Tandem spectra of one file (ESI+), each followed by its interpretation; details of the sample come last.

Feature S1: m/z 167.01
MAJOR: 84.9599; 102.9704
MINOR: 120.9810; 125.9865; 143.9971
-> Likely calcium adduct ion: CaC3H8N2O2Na+. RT = 492 s

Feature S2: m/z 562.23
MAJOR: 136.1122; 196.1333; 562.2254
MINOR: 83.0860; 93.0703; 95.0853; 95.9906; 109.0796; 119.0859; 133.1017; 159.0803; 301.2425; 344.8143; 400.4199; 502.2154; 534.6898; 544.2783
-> Low-mass fragments fit 136.1122 C9H14N+, 119.0859 C9H11+, 93.0703 C7H9+. Formula: undetermined. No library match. RT = 496 s

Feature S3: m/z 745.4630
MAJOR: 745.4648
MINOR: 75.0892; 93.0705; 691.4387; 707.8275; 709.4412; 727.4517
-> Low-mass fragments fit 93.0705 C7H9+. Formula: undetermined. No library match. RT = 489 s

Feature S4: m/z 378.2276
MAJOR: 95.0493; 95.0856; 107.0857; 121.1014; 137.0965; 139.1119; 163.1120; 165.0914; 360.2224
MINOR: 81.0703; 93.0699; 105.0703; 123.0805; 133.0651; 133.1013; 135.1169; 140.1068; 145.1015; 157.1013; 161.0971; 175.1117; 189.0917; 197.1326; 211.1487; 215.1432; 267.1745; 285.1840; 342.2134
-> Low-mass fragments fit 163.1120 C11H15O+, 121.1014 C9H13+, 107.0857 C8H11+, 95.0856 C7H11+, 95.0493 C6H7O+. Formula: undetermined. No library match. RT = 487 s

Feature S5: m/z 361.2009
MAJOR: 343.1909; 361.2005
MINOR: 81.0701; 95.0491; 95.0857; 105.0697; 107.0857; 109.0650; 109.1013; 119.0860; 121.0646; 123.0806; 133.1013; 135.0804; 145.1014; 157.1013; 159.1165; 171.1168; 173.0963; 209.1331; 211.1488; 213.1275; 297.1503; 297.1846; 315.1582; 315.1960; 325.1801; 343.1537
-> Low-mass fragments fit 171.1168 C13H15+, 123.0806 C8H11O+, 119.0860 C9H11+, 95.0857 C7H11+, 81.0701 C6H9+. Formula: undetermined. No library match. RT = 493 s

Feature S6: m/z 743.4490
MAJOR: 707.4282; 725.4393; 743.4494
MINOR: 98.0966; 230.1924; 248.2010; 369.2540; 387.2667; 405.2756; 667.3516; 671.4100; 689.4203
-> Low-mass fragments fit 98.0966 C6H12N+. Formula: undetermined. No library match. RT = 496 s

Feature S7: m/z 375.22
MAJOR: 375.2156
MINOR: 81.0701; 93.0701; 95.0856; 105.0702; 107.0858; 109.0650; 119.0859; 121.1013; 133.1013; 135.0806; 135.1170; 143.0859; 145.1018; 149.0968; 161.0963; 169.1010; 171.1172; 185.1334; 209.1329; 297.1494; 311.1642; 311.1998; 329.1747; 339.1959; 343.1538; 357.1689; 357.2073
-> Low-mass fragments fit 171.1172 C13H15+, 121.1013 C9H13+, 107.0858 C8H11+, 105.0702 C8H9+, 81.0701 C6H9+. Formula: undetermined. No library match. RT = 487 s

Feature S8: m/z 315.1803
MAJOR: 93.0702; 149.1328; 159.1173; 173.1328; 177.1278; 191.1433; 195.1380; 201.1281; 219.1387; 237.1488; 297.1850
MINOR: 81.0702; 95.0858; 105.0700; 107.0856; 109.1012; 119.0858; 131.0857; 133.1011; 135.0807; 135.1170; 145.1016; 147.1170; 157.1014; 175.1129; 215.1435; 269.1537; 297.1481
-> Low-mass fragments fit 149.1328 C11H17+, 147.1170 C11H15+, 109.1012 C8H13+, 93.0702 C7H9+, 81.0702 C6H9+. Formula: undetermined. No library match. RT = 495 s

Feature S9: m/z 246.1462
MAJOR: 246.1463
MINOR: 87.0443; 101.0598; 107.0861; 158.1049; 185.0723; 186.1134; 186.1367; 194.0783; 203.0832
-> Low-mass fragments fit 107.0861 C8H11+, 101.0598 C5H9O2+, 87.0443 C4H7O2+. Formula: undetermined. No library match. RT = 491 s

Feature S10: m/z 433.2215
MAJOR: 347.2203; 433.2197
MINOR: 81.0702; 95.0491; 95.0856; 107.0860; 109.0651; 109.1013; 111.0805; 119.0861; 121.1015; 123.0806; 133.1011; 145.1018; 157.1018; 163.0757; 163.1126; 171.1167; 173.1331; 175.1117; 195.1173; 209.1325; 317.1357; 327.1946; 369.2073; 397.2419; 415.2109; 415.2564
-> Low-mass fragments fit 171.1167 C13H15+, 121.1015 C9H13+, 119.0861 C9H11+, 107.0860 C8H11+, 81.0702 C6H9+. Formula: undetermined. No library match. RT = 494 s

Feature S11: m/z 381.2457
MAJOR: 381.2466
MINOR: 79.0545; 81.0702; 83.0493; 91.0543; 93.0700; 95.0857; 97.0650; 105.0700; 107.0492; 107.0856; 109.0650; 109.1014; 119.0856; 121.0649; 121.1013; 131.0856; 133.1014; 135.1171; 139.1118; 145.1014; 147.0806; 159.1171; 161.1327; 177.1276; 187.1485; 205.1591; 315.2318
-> Low-mass fragments fit 121.1013 C9H13+, 105.0700 C8H9+, 95.0857 C7H11+, 93.0700 C7H9+, 81.0702 C6H9+. Formula: undetermined. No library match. RT = 492 s

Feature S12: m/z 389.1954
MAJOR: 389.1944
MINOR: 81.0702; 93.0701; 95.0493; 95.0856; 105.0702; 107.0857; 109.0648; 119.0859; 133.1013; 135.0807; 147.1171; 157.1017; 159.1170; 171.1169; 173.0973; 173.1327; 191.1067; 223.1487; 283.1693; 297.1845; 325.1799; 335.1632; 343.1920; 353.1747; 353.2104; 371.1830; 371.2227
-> Low-mass fragments fit 119.0859 C9H11+, 95.0856 C7H11+, 95.0493 C6H7O+, 93.0701 C7H9+, 81.0702 C6H9+. Formula: undetermined. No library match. RT = 488 s

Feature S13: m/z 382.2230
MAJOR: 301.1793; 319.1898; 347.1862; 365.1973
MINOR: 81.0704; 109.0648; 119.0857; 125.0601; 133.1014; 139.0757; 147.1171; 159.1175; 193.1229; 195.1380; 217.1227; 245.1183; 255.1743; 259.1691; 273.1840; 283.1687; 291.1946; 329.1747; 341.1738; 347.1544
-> Low-mass fragments fit 147.1171 C11H15+, 125.0601 C7H9O2+. Formula: undetermined. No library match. RT = 482 s

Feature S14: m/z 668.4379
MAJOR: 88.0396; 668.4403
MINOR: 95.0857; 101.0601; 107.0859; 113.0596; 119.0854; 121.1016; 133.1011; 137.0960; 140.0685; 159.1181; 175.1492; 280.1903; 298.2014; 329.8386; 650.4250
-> Low-mass fragments fit 119.0854 C9H11+, 113.0596 C6H9O2+, 107.0859 C8H11+, 95.0857 C7H11+, 88.0396 C3H6NO2+. Formula: undetermined. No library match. RT = 495 s

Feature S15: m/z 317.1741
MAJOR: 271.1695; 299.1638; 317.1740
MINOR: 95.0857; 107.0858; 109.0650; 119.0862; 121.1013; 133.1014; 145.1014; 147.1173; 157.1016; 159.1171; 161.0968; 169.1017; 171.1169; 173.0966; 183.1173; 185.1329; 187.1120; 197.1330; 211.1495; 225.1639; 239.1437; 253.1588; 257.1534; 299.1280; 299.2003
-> Low-mass fragments fit 171.1169 C13H15+, 121.1013 C9H13+, 119.0862 C9H11+, 107.0858 C8H11+, 95.0857 C7H11+. Formula: undetermined. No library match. RT = 492 s

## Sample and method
Source given for the study: environmental samples
MS platform: Q Exactive
Sample: material: seawater dissolved organic matter; method: C18 reverse phase, positive ESI, Q Exactive; latitude and longitude as deposited: 34.85 N, 121.48 W; extract: PPL solid-phase extraction, methanol elution
Data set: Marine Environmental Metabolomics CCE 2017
